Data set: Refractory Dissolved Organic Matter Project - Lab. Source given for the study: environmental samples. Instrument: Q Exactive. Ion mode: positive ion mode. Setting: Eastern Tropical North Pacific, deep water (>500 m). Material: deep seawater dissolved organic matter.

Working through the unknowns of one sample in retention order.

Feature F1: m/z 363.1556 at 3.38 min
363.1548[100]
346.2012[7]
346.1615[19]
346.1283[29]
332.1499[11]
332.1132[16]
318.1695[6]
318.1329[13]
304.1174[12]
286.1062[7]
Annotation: Ion C19H19N6O2+, likely [M+H]+ of C19H18N6O2; structure open. Confidence 0.79.
Peaks:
  m/z 304.1174 C17H14N5O+ (loss of C2H5NO)
  m/z 318.1329 C18H16N5O+ (loss of CH3NO)
  m/z 332.1132 C18H14N5O2+ (loss of CH5N)
  m/z 346.1283 C19H16N5O2+ (loss of NH3)
  m/z 363.1548 C19H19N6O2+ (precursor)

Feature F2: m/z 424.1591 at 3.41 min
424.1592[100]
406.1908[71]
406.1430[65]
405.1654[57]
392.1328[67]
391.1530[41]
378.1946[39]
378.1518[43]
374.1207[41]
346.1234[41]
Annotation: Precursor loses CH4O to 392.1328, CH2O2 to 378.1518.

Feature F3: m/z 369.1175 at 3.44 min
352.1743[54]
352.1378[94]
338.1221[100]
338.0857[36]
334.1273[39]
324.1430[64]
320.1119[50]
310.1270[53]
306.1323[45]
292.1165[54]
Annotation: Ion formula probably C17H21O9+. This scan alone may not settle the call.

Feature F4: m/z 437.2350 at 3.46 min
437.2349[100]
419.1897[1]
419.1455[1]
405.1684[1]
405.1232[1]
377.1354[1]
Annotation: Composition C18H38NaO10+; not identified further. This ion alone may not settle the call.

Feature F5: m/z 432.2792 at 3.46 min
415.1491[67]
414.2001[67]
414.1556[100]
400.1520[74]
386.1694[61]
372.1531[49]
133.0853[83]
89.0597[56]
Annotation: Composition C18H42NO10+; not identified further. This scan alone may not settle the call.

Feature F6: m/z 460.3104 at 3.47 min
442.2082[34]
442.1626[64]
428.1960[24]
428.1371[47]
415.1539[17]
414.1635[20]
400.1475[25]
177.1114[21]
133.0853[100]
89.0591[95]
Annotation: Ion formula probably C20H46NO10+. This scan alone may not settle the call.

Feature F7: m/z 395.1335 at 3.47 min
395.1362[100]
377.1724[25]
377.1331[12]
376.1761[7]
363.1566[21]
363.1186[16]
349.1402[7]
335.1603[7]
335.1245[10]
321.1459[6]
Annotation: Ion formula probably C19H23O9+. This scan alone may not settle the call.

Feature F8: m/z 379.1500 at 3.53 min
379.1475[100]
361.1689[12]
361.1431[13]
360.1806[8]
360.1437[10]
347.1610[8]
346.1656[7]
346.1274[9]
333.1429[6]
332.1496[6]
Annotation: Ion formula probably C21H24NaO5+. This scan alone may not settle the call.

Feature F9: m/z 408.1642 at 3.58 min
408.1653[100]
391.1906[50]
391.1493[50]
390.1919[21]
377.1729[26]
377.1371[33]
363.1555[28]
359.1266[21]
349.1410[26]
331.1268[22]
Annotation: Unknown.

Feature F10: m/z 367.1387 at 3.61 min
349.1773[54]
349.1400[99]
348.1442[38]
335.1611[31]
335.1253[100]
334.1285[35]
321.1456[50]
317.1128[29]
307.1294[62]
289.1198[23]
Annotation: Likely metal adduct ion. Confidence 0.51.

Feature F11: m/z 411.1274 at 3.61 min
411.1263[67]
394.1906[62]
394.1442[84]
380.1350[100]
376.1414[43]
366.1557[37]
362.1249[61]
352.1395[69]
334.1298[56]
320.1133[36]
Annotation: Ion formula probably C19H23O10+. This scan alone may not settle the call. Some main peaks are unassigned, so the spectrum may be mixed.

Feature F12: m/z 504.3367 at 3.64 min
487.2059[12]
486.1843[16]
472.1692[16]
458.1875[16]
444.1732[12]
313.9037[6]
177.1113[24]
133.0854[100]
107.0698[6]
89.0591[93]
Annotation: Ion C22H50NO11+, likely [M+NH4]+ of C22H46O11; structure open. Class: Organooxygen compounds. This scan alone may not settle the call. Confidence 0.80.
Peaks:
  m/z 89.0591 C4H9O2+
  m/z 107.0698 C4H11O3+
  m/z 133.0854 C6H13O3+
  m/z 177.1113 C8H17O4+
Ranked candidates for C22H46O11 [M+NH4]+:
  CCOCCOCCOCCOCCOCCOCCOCCOCCOCCOCCO 0.07
  OCCOCCOCCOCCOCCCCOCCOCCOCCOCCOCCO 0.05
  other 0.88

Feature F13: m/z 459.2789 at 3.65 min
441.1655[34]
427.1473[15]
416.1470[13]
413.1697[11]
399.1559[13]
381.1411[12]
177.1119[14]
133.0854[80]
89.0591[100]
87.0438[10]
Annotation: [M+H]+ of C20H42O11, probably decaethylene glycol, OCCOCCOCCOCCOCCOCCOCCOCCOCCOCCO. Class: Organooxygen compounds. Confidence 0.83.
Peaks:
  m/z 87.0438 C4H7O2+
  m/z 89.0591 C4H9O2+ (piece *CCOCCO)
  m/z 133.0854 C6H13O3+ (piece *CCOCCOCCO)
  m/z 177.1119 C8H17O4+ (piece *CCOCCOCCOCCO)
Ranked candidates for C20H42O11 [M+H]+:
  decaethylene glycol, OCCOCCOCCOCCOCCOCCOCCOCCOCCOCCO 0.83
  other 0.17

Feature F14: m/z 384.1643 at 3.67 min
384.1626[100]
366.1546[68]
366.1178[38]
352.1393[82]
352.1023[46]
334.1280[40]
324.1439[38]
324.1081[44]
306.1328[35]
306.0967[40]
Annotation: Ion formula probably C18H26NO8+.

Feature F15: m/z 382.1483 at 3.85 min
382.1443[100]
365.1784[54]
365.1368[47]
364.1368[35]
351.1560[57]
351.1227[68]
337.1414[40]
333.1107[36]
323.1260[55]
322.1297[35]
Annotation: Precursor loses H2O to 364.1368.

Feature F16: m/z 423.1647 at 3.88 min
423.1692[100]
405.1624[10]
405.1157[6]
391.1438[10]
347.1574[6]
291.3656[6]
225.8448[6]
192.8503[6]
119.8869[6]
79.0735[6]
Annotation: Ion formula probably C21H27O9+. The call may need more than this one scan.

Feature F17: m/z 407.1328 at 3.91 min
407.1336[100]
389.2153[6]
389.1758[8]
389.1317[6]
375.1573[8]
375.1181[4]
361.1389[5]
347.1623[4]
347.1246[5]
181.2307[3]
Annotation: Ion formula probably C20H23O9+. This ion alone may not settle the call.

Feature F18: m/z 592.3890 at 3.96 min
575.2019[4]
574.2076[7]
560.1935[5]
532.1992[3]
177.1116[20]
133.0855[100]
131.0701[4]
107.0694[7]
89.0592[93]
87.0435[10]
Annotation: Ion C26H58NO13+, likely [M+NH4]+ of C26H54O13; structure open. Class: Organooxygen compounds. Confidence 0.74.
Peaks:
  m/z 87.0435 C4H7O2+
  m/z 89.0592 C4H9O2+
  m/z 107.0694 C4H11O3+
  m/z 131.0701 C6H11O3+
  m/z 133.0855 C6H13O3+
  m/z 177.1116 C8H17O4+
Ranked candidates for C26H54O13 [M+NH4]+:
  CCOCCOCCOCCOCCOCCOCCOCCOCCOCCOCCOCCOCCO 0.43
  OCCOCCOCCOCCOCCOCCCCOCCOCCOCCOCCOCCOCCO 0.05
  other 0.52

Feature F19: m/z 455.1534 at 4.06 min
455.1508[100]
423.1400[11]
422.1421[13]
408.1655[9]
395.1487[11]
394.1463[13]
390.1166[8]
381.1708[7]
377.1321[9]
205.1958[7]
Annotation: Ion formula probably C21H27O11+. This ion alone may not settle the call.

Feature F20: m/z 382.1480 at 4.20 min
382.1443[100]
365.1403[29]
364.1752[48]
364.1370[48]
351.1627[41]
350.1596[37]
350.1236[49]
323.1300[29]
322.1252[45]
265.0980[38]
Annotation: Ion formula probably C18H24NO8+. This scan alone may not settle the call.

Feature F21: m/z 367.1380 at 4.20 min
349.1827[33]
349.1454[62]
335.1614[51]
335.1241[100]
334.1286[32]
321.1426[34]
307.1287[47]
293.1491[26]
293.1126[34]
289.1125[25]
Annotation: Likely calcium adduct ion: CaC13H26N3O5Na+. Confidence 0.56.

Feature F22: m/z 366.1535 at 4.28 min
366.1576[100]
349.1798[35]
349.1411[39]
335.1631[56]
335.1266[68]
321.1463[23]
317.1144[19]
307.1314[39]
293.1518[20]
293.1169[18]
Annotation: Ion formula probably C18H24NO7+. This scan alone may not settle the call.

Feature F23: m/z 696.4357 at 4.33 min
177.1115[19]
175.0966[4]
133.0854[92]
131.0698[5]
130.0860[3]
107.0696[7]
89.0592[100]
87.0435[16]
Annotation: [M+NH4]+ of C30H62O16, probably HO-PEG15-OH, OCCOCCOCCOCCOCCOCCOCCOCCOCCOCCOCCOCCOCCOCCOCCO. Class: Organooxygen compounds. Confidence 0.89.
Peaks:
  m/z 87.0435 C4H7O2+
  m/z 89.0592 C4H9O2+ (piece *CCOCCO)
  m/z 107.0696 C4H11O3+ (piece *OCCOCCO)
  m/z 131.0698 C6H11O3+
  m/z 133.0854 C6H13O3+ (piece *CCOCCOCCO)
  m/z 177.1115 C8H17O4+ (piece *CCOCCOCCOCCO)
Ranked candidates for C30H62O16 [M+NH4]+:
  HO-PEG15-OH, OCCOCCOCCOCCOCCOCCOCCOCCOCCOCCOCCOCCOCCOCCOCCO 0.89
  other 0.11

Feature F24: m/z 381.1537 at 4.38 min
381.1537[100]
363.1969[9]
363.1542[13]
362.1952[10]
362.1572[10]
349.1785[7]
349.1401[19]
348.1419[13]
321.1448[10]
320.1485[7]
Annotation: Composition C19H25O8+; not identified further. This scan alone may not settle the call.

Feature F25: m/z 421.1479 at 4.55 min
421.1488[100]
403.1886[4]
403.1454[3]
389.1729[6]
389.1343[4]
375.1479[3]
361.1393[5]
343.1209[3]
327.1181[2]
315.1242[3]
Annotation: Ion formula probably C21H25O9+. This scan alone may not settle the call.

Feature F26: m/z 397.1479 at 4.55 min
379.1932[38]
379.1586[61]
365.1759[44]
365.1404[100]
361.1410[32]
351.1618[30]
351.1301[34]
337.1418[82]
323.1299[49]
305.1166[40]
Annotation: Ion formula probably C19H25O9+. This scan alone may not settle the call.

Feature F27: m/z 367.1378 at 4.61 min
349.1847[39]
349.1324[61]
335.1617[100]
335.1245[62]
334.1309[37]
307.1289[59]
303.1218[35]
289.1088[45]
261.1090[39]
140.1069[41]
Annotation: Likely calcium adduct ion: CaC13H26N3O5Na+. Confidence 0.56.

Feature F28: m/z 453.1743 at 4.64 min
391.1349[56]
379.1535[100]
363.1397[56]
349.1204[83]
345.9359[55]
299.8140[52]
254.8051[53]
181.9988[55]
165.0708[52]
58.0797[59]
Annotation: Ion formula probably C22H29O10+. This ion alone may not settle the call.

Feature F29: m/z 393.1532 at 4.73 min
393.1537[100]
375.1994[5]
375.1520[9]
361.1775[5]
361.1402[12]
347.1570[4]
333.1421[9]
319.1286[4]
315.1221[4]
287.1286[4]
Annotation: Composition C20H25O8+; not identified further. This scan alone may not settle the call.

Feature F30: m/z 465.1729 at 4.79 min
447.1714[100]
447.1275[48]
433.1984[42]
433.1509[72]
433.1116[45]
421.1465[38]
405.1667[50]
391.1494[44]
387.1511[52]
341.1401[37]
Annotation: Ion formula probably C23H29O10+. This scan alone may not settle the call.

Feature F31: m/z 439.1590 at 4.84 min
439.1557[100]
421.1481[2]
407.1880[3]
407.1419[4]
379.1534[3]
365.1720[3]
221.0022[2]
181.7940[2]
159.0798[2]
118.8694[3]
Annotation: Ion formula probably C21H27O10+. This ion alone may not settle the call.

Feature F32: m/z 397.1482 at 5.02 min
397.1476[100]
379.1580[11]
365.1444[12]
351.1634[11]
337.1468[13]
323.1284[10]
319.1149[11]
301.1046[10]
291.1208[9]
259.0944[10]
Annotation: Ion formula probably C19H25O9+.

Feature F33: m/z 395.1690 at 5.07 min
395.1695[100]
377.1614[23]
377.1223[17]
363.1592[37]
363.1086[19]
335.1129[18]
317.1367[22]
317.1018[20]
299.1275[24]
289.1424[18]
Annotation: Ion C20H27O8+, likely [M+H]+ of C20H26O8; structure open.

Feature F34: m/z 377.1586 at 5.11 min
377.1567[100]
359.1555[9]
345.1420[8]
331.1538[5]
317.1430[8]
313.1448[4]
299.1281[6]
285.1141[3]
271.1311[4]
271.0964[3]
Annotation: Composition C20H25O7+; not identified further. This scan alone may not settle the call.
